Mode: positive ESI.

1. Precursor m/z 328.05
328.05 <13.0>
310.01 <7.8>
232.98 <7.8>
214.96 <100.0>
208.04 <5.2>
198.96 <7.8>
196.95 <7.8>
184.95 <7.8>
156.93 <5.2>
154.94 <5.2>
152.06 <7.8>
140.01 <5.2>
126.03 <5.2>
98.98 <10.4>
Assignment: Likely inorganic or metal-containing ion. This scan alone may not settle the call. (p = 0.74). Elutes at 4.0 min.

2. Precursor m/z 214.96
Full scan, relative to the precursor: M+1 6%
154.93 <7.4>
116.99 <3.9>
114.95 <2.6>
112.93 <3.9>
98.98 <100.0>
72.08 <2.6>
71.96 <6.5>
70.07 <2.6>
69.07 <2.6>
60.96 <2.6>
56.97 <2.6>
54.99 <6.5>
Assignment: Likely inorganic or metal-containing ion. (p = 0.80). Elutes at 4.1 min.

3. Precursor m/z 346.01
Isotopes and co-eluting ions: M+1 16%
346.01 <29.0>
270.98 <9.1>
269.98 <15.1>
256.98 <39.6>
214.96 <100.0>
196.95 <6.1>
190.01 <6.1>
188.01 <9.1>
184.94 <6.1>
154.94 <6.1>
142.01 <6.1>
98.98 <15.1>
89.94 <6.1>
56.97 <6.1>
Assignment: Likely inorganic or metal-containing ion. This scan alone may not settle the call. (p = 0.76). Elutes at 4.3 min.

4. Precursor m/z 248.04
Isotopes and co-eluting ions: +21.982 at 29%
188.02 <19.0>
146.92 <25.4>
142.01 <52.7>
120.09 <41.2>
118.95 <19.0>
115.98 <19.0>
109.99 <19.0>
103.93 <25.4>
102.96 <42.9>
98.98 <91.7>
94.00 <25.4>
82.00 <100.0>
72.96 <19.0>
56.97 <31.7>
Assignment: Likely inorganic or metal-containing ion. This scan alone may not settle the call. (p = 0.78). Elutes at 4.4 min.

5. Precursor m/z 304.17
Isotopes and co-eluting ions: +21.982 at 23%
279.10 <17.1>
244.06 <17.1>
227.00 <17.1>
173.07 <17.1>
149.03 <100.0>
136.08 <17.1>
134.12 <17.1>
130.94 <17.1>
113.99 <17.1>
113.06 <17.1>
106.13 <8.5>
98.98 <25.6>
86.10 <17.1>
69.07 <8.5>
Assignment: Best ion formula, uncertain: C14H26NO6+. This spectrum alone may not be enough to confirm it. Elutes at 4.2 min.

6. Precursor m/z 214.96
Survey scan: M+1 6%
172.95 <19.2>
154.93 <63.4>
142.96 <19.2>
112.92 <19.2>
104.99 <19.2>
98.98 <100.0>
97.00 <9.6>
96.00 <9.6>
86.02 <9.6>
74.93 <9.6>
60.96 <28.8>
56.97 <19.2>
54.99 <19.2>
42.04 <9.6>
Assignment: Likely inorganic or metal-containing ion. This scan alone may not settle the call. (p = 0.78). Elutes at 3.9 min.

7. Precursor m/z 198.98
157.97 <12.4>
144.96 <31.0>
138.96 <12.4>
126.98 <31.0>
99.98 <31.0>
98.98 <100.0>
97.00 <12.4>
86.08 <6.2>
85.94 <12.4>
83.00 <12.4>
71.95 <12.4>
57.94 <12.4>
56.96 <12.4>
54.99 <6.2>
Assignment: Likely inorganic or metal-containing ion. This scan alone may not settle the call. (p = 0.78). Elutes at 4.4 min.

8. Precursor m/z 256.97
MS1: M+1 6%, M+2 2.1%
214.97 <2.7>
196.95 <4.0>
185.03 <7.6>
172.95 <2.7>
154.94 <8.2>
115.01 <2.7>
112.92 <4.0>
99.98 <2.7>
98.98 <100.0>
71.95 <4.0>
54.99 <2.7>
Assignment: Likely inorganic or metal-containing ion. (p = 0.80). Elutes at 3.9 min.

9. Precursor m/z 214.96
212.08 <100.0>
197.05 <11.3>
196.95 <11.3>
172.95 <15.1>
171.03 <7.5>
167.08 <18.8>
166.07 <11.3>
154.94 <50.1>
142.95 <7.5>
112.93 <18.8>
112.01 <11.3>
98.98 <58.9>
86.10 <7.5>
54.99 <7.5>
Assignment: Likely inorganic or metal-containing ion. This scan alone may not settle the call. (p = 0.78). Elutes at 4.3 min.

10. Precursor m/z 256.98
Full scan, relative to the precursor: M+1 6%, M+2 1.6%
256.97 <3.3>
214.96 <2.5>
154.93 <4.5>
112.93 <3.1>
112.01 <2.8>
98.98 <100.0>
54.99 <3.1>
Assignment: Likely inorganic or metal-containing ion. (p = 0.80). Elutes at 4.4 min.

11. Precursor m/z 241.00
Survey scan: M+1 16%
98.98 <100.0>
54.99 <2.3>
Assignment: Likely inorganic or metal-containing ion. (p = 0.80). Elutes at 4.1 min.

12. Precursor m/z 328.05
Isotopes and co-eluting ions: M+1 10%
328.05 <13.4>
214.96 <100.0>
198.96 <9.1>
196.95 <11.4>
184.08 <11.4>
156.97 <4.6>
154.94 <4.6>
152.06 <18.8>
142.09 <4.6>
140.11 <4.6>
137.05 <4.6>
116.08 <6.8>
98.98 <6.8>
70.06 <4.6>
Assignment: Likely inorganic or metal-containing ion. This scan alone may not settle the call. (p = 0.77). Elutes at 4.2 min.

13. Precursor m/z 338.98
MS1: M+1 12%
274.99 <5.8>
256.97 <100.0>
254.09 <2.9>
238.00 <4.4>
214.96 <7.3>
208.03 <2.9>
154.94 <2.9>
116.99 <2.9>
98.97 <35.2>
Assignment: Likely inorganic or metal-containing ion. (p = 0.80). Elutes at 4.1 min.

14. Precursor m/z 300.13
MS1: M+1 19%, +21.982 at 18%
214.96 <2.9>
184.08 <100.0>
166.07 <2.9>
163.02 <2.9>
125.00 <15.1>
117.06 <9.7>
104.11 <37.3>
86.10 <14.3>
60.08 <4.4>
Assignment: Best ion formula, uncertain: C9H23N3O6P+. Elutes at 4.9 min.

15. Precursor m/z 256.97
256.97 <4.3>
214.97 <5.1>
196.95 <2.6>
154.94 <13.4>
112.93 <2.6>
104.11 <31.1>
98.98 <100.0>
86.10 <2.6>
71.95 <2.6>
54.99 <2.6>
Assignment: Likely inorganic or metal-containing ion. (p = 0.80). Elutes at 4.3 min.

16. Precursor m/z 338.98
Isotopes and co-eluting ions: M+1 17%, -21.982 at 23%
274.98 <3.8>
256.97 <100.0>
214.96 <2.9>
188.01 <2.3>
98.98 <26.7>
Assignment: Likely inorganic or metal-containing ion. (p = 0.80). Elutes at 4.4 min.

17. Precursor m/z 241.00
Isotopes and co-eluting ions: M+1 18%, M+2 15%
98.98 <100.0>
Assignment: Likely inorganic or metal-containing ion. (p = 0.80). Elutes at 4.4 min.

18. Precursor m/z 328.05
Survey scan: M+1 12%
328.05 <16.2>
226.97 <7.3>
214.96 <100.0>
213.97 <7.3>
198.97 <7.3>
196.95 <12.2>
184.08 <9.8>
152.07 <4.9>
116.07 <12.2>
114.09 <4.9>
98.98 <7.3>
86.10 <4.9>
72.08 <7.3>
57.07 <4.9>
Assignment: Likely inorganic or metal-containing ion. This scan alone may not settle the call. (p = 0.77). Elutes at 4.2 min.

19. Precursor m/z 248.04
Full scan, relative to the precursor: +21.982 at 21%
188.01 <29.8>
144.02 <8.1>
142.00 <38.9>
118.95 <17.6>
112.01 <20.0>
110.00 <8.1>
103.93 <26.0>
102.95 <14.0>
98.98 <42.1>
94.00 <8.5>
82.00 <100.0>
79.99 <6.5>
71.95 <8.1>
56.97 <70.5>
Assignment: Likely inorganic or metal-containing ion. This scan alone may not settle the call. (p = 0.78). Elutes at 4.3 min.

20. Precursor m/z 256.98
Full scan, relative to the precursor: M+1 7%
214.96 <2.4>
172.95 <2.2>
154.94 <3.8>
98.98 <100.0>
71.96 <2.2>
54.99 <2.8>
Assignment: Likely inorganic or metal-containing ion. (p = 0.80). Elutes at 4.4 min.

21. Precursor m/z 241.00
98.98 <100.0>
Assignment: Likely inorganic or metal-containing ion. (p = 0.80). Elutes at 4.3 min.

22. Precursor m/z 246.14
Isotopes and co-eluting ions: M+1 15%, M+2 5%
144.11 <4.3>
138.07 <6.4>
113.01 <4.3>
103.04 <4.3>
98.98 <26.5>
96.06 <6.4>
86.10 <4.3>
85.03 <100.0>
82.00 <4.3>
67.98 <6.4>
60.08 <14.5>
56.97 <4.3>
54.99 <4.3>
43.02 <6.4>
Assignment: Best ion formula, uncertain: C10H20N3O4+. This spectrum alone may not be enough to confirm it. (p = 0.72). Elutes at 4.5 min.
Ranked candidates for C10H16N2O4 [M+NH4]+: 0.34 Pyroglutamylvaline, CC(C)C(NC(=O)C1CCC(=O)N1)C(=O)O | 0.66 none of these

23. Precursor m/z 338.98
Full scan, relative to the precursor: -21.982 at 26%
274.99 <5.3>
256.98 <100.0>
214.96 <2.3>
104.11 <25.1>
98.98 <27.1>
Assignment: Likely inorganic or metal-containing ion. (p = 0.80). Elutes at 4.3 min.

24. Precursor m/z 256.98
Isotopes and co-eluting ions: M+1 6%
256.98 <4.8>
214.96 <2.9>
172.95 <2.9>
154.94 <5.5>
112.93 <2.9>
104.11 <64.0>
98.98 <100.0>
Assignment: Likely inorganic or metal-containing ion. (p = 0.80). Elutes at 4.2 min.

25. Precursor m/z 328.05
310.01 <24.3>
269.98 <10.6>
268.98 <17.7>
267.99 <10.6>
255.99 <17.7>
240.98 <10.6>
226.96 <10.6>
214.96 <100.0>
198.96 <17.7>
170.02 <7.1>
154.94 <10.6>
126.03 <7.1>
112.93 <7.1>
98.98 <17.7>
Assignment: Likely inorganic or metal-containing ion. This scan alone may not settle the call. (p = 0.78). Elutes at 4.0 min.

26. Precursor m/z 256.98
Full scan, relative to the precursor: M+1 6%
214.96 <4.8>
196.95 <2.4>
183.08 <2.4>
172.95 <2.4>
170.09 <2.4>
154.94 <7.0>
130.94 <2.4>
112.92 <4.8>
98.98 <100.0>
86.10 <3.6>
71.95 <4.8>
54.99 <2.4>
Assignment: Likely inorganic or metal-containing ion. (p = 0.80). Elutes at 4.1 min.

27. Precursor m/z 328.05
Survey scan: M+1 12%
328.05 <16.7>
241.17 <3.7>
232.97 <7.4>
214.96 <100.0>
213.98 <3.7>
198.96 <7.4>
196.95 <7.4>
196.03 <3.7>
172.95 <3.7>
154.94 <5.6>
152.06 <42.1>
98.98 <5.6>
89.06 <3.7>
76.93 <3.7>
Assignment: Likely inorganic or metal-containing ion. (p = 0.80). Elutes at 4.1 min.

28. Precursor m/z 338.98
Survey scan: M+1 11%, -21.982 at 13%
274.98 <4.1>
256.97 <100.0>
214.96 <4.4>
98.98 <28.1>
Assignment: Likely inorganic or metal-containing ion. (p = 0.80). Elutes at 4.4 min.

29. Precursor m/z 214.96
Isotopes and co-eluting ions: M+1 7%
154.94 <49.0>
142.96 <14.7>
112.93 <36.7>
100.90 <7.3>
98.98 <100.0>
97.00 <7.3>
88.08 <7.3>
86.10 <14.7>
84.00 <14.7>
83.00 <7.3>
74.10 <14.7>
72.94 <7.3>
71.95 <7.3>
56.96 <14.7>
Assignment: Likely inorganic or metal-containing ion. This scan alone may not settle the call. (p = 0.78). Elutes at 4.2 min.

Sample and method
Organism: Homo sapiens
Acquired on: ABI Sciex 6600 TripleTOF
Material: breast cancer cells
Genotype: wild type
Strain: MCF-7
Sample metadata: chromatography: Reversed phase; ACQUITY UPLC BEH Amide (100 x 2.1mm,1.7um)
Data set: Untargeted metabolomic profile in control and YEATS4 knockdown MCF-7 cells
Repository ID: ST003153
